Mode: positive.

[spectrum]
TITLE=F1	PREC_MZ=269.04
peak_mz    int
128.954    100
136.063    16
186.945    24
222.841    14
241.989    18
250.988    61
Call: Likely inorganic or metal-containing ion. Observed at 2385 s.

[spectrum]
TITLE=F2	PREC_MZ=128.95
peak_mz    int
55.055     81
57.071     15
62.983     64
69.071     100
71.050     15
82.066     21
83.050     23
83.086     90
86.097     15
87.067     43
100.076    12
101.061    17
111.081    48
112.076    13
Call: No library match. No formula scored well. Observed at 2385 s.

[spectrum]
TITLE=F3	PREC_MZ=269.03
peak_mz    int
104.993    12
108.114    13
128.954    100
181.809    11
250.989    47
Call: Likely inorganic or metal-containing ion. Observed at 2374 s.

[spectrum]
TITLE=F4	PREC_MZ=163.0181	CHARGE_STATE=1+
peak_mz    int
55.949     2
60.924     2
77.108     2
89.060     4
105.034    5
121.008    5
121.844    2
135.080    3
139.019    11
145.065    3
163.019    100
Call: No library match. No formula scored well. Observed at 2420 s.

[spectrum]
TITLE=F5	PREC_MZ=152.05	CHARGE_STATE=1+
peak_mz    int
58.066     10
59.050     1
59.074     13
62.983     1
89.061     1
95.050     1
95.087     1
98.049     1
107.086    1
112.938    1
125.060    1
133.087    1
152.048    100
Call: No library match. No formula scored well. Fragments with one fitting formula: 89.061 C4H9O2+. Observed at 2394 s.

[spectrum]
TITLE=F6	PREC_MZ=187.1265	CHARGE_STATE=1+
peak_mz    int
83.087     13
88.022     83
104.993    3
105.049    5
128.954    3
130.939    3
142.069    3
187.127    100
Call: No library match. No formula scored well. Fragments with one fitting formula: 83.087 C6H11+. Observed at 2403 s.

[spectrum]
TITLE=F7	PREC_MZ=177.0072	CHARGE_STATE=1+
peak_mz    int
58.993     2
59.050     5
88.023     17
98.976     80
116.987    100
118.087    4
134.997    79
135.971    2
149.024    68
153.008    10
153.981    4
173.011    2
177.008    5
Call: Reads as calcium adduct ion (CaC4H9O5+). Observed at 2387 s.

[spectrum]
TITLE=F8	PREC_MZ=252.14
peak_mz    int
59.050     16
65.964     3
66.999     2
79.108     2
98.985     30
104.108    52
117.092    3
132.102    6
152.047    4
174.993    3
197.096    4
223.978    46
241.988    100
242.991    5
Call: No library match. No formula scored well. Fragments with one fitting formula: 104.108 C5H14NO+. Often a marker: 104.108 (choline); isomers are possible. Observed at 2360 s.

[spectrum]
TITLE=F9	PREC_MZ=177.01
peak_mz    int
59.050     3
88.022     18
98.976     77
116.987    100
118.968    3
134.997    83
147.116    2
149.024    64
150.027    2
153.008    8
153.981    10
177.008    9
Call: Reads as calcium adduct ion (CaC7H7NO2+). Observed at 2408 s.

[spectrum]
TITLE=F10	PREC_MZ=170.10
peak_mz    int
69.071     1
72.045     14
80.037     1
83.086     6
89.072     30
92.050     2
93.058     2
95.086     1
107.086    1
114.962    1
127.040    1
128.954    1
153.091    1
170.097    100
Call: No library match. No formula scored well. Fragments with one fitting formula: 89.072 C3H9N2O+, 83.086 C6H11+. Observed at 2394 s.

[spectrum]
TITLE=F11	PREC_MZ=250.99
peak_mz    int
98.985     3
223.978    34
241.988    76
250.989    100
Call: Likely inorganic or metal-containing ion. Observed at 2363 s.

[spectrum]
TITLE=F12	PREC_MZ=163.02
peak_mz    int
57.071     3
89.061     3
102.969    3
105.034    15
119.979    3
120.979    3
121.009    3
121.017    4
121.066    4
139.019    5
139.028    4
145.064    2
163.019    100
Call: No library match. No formula scored well. Observed at 2409 s.

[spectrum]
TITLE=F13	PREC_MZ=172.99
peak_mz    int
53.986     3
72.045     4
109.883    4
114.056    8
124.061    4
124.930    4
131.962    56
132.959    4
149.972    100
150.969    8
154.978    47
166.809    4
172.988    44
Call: Likely inorganic or metal-containing ion. Observed at 2412 s.

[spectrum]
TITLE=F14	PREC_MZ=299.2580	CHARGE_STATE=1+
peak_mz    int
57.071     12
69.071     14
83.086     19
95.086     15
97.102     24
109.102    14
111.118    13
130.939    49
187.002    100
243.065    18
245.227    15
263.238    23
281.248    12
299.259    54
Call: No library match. No formula scored well. Fragments with one fitting formula: 111.118 C8H15+, 109.102 C8H13+, 97.102 C7H13+, 95.086 C7H11+, 83.086 C6H11+. Observed at 2424 s.

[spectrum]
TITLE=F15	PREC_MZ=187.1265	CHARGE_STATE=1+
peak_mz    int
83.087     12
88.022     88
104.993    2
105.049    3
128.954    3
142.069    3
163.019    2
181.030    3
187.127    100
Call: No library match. No formula scored well. Fragments with one fitting formula: 83.087 C6H11+. Observed at 2371 s.

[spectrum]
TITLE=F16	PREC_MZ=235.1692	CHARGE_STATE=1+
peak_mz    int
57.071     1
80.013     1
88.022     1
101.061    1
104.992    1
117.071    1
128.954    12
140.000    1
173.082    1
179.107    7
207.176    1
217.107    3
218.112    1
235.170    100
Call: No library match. No formula scored well. Fragments with one fitting formula: 117.071 C9H9+. Observed at 2418 s.

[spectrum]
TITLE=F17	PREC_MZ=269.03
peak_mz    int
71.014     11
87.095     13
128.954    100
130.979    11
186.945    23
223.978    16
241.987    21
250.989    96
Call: Likely inorganic or metal-containing ion. Observed at 2406 s.

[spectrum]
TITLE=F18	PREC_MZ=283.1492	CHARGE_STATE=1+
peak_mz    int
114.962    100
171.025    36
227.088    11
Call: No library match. No formula scored well. Observed at 2410 s.

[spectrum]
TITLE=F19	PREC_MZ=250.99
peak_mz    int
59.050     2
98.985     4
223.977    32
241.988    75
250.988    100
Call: Likely inorganic or metal-containing ion. Observed at 2394 s.

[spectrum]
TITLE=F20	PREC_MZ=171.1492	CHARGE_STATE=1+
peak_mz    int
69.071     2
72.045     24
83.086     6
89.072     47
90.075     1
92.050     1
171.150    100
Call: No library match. No formula scored well. Fragments with one fitting formula: 89.072 C3H9N2O+, 83.086 C6H11+, 72.045 C3H6NO+. Observed at 2387 s.

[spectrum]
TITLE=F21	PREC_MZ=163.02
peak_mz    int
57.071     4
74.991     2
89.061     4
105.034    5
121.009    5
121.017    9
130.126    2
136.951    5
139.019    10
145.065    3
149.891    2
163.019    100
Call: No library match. No formula scored well. Observed at 2362 s.

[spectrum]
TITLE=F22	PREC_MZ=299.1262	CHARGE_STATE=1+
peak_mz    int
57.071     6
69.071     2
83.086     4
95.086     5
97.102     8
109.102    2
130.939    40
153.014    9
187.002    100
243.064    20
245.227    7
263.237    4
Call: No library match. No formula scored well. Fragments with one fitting formula: 97.102 C7H13+, 95.086 C7H11+. Observed at 2422 s.

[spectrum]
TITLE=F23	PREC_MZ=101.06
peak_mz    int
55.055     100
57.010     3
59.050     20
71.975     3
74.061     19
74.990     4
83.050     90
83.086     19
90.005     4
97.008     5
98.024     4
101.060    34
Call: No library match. No formula scored well. Fragments with one fitting formula: 83.050 C5H7O+. Observed at 2410 s.

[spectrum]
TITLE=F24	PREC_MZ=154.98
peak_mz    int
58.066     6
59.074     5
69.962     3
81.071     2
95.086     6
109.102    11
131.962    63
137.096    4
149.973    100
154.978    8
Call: Likely inorganic or metal-containing ion. Observed at 2386 s.

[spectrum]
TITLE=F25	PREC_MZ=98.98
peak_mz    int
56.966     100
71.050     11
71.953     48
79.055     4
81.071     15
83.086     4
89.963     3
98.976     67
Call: Likely inorganic or metal-containing ion. Observed at 2393 s.

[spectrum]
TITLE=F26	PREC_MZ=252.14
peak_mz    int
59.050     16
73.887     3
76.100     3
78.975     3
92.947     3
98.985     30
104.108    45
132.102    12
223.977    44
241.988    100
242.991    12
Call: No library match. No formula scored well. Fragments with one fitting formula: 132.102 C6H14NO2+, 104.108 C5H14NO+, 59.050 C3H7O+. Often a marker: 104.108 (choline); isomers are possible. Observed at 2416 s.

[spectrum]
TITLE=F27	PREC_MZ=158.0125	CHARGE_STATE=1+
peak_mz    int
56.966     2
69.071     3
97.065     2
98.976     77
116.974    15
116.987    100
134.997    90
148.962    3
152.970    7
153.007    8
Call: Reads as calcium adduct ion (CaC4H8NO3+). Observed at 2387 s.

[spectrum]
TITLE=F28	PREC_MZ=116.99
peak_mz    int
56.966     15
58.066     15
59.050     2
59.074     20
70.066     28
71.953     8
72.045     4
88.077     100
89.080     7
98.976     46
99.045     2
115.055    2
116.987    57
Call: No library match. No formula scored well. Observed at 2389 s.

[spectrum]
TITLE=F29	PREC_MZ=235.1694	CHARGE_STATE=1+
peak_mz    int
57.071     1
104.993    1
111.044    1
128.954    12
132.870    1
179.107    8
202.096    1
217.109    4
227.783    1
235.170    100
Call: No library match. No formula scored well. Fragments with one fitting formula: 111.044 C6H7O2+. Observed at 2362 s.

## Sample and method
Mass spectrometer: Q Exactive
Preparation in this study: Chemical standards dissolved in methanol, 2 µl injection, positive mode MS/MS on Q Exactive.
Study design: A spectral library of chemical standards of compounds identified in root exudates of Avena barbata.
Run type: standard
Extract: methanol
Material: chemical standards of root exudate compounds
Method: positive mode MS/MS, Q Exactive, 2 µl injection
Title: Library of exudate compounds
Repository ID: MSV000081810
